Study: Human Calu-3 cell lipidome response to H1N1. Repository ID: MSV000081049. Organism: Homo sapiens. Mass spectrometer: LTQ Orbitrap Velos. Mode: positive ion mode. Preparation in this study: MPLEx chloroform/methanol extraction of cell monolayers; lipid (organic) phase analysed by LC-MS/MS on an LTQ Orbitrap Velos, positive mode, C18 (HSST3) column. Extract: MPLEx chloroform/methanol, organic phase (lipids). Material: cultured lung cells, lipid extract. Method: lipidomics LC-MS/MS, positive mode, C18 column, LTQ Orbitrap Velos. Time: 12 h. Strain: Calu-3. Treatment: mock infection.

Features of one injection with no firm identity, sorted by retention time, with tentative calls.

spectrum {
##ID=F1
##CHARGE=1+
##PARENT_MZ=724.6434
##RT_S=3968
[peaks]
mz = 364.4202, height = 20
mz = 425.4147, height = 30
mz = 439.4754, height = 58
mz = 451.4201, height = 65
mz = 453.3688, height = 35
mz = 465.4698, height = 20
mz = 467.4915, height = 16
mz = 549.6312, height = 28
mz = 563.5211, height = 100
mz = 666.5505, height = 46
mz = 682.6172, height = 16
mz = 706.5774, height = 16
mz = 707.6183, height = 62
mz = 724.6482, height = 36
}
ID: Composition C44H86NO6+; not identified further. This scan alone may not settle the call.

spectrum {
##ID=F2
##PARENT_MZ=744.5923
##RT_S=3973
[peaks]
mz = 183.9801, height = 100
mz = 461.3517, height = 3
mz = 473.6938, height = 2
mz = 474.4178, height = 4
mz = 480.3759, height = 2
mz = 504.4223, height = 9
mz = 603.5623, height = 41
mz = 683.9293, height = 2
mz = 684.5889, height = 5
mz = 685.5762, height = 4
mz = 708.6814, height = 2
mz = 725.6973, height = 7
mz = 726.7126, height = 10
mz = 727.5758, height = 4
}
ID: Tentative composition C42H83NO7P+. Estimated probability 0.51.

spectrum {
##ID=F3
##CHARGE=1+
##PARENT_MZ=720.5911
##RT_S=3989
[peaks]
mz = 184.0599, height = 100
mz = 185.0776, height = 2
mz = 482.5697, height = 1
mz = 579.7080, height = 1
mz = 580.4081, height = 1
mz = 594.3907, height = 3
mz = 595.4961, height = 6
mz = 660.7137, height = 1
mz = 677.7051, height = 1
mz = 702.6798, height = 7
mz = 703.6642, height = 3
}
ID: Tentative composition C40H83NO7P+. Estimated probability 0.77.
Fragment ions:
- 184.0599: C8H10NO4+

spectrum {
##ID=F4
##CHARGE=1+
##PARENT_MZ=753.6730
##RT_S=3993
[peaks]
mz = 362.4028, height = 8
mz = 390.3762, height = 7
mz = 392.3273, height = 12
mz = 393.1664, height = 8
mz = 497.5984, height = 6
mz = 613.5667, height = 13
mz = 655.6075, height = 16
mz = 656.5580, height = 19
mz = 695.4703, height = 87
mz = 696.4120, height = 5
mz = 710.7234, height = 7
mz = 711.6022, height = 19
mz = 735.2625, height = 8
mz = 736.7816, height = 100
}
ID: Tentative composition C45H89N2O6+. Another ion of the same compound would help confirm this. Some main peaks are unassigned, so the spectrum may be mixed.

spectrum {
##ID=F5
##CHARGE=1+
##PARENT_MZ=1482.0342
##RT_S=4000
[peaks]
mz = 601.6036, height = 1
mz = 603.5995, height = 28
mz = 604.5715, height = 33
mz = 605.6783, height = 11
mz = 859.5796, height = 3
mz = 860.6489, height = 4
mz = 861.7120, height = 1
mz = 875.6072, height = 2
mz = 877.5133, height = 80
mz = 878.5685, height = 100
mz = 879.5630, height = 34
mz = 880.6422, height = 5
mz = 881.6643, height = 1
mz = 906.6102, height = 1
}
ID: Tentative composition C81H150NaO17P2+. What was isolated is the M+2 isotope of that ion.

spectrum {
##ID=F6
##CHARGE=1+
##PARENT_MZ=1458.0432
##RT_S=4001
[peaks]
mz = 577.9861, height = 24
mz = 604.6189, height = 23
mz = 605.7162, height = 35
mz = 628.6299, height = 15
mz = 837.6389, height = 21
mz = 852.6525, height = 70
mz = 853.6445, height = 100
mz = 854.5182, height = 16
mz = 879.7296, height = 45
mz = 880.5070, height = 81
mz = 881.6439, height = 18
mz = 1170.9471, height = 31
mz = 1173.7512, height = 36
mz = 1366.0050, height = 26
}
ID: Tentative composition C81H151O17P2+. Another ion of the same compound would help confirm this. Some main peaks are unassigned, so the spectrum may be mixed.

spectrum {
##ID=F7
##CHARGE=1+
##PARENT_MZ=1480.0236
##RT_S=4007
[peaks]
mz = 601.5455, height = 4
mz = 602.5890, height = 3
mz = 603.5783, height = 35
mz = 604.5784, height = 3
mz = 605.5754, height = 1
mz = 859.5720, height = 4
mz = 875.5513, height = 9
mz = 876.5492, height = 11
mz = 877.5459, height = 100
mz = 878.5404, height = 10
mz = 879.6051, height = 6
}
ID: Tentative composition C81H150NaO17P2+. This scan alone may not settle the call. Some main peaks are unassigned, so the spectrum may be mixed.

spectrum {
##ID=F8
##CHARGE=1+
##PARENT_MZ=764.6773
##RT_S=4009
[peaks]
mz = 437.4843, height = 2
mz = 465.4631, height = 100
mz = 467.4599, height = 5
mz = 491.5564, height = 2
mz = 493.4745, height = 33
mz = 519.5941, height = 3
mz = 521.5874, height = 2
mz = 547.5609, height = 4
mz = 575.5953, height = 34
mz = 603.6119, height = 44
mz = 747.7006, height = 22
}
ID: Tentative composition C47H90NO6+.

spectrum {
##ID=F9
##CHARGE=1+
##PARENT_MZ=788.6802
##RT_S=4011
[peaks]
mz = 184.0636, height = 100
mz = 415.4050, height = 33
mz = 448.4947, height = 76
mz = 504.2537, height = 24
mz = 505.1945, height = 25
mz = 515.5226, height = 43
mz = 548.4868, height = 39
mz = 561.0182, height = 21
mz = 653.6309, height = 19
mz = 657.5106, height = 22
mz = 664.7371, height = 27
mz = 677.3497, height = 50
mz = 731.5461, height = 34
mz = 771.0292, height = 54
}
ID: Tentative composition C49H90NO6+. This scan alone may not settle the call.

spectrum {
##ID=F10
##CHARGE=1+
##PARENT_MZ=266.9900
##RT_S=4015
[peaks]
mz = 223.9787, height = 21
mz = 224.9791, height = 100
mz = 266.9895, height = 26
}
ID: Reads as inorganic or metal-containing ion. Estimated probability 0.80.

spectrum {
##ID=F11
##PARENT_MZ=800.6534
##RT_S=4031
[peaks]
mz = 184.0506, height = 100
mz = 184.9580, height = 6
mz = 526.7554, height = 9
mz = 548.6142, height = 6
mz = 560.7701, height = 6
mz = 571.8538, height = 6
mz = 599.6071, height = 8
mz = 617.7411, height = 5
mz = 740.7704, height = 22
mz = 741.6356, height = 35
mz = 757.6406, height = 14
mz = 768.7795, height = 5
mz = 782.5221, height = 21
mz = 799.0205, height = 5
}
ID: Tentative composition C46H91NO7P+. This scan alone may not settle the call. Estimated probability 0.78.
Fragment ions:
- 548.6142: C38H78N+

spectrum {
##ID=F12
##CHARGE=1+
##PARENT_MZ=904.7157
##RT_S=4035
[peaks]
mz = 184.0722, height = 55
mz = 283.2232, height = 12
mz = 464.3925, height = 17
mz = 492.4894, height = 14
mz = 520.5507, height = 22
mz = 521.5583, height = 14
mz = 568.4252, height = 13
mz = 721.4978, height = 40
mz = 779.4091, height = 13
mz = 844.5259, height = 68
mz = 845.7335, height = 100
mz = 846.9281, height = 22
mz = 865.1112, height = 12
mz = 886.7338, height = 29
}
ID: Tentative composition C54H99NO7P+.

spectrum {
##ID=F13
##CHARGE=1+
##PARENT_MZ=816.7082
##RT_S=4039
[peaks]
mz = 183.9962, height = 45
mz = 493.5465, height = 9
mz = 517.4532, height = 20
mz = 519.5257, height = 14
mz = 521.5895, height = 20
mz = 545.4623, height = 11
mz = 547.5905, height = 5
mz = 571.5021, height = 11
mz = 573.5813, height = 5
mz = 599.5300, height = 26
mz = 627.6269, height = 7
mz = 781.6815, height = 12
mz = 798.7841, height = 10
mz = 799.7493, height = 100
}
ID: Tentative composition C51H94NO6+. Some main peaks are unassigned, so the spectrum may be mixed.

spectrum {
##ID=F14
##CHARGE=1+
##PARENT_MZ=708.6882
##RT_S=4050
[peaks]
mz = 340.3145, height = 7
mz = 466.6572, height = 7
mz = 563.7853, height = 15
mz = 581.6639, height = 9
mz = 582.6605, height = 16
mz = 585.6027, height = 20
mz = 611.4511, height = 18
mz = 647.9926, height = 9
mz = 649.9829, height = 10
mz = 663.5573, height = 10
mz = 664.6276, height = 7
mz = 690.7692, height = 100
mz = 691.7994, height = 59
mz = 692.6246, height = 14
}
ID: Tentative composition C45H90NO4+. This scan alone may not settle the call.

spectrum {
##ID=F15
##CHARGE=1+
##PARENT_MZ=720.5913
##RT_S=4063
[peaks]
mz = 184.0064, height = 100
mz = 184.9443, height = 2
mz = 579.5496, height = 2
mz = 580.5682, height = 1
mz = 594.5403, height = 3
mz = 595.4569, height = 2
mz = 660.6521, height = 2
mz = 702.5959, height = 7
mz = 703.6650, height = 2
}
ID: Tentative composition C40H83NO7P+. This scan alone may not settle the call.
